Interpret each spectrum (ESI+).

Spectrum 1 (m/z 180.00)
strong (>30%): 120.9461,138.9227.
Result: Likely inorganic or metal-containing ion. A better scan would help confirm this. Eluted at 8.5 min.

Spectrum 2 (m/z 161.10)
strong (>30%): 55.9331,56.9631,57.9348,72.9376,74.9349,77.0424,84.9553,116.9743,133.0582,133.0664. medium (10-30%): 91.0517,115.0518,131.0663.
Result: Likely inorganic or metal-containing ion. A better scan would help confirm this. Eluted at 8.5 min.

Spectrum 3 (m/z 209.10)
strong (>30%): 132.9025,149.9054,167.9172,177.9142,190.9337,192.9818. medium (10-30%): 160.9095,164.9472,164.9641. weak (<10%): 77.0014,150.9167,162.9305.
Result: Likely inorganic or metal-containing ion. Eluted at 8.6 min.

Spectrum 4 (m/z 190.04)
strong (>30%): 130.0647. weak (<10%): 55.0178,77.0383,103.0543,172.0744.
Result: Likely inorganic or metal-containing ion. A better scan would help confirm this. Eluted at 8.6 min.

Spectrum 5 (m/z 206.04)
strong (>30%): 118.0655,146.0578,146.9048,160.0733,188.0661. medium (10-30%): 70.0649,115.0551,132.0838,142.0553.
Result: No annotation. Eluted at 8.6 min.

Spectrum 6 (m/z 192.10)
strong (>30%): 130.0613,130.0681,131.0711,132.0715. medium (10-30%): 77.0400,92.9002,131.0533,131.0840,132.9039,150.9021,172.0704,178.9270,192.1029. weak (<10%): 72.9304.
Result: Likely inorganic or metal-containing ion. A better scan would help confirm this. The spectrum may be mixed. Eluted at 8.6 min.

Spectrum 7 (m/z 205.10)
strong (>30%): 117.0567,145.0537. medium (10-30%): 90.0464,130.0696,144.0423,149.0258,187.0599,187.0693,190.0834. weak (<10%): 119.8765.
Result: Likely inorganic or metal-containing ion. A better scan would help confirm this. Eluted at 8.6 min.

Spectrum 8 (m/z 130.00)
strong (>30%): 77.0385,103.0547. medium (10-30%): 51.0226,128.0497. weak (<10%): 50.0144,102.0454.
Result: Likely inorganic or metal-containing ion. A better scan would help confirm this. Eluted at 8.6 min.

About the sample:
Acquired on: ABI Sciex 5600 TripleTOF
Preparation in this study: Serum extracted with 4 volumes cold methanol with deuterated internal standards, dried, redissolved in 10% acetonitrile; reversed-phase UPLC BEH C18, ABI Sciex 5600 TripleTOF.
Run type: standard
Sample: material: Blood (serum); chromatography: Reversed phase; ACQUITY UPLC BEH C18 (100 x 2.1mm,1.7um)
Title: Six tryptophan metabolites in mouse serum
